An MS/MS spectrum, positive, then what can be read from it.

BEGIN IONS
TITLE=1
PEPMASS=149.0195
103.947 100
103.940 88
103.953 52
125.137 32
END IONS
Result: Reads as inorganic or metal-containing ion. Confidence 0.65. Observed at 12.7 min.

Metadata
Study organism: Fungi
Instrument: micrOTOF
Study design: Crude extracts of fungal strains isolated from the root endosphere of various plant species across Europe were profiled by UPLC-HR-ESI-MS/MS for chemotaxonomy. Each run is a different strain grown in pure culture, so there is no designed comparison between conditions.
Preparation in this study: Crude extracts of fungal pure cultures analysed by UPLC-HR-ESI-MS/MS on a micrOTOF instrument.
Setting: root endosphere of plants, Europe
Method: UPLC-HR-ESI-MS/MS micrOTOF
Material: crude extract of pure culture
Title: Metabolomics-based chemotaxonomy of root endophytic fungi - UPLC-HR-ESI-MS/MS dataset
Keywords: Endophytes, Fungi
MassIVE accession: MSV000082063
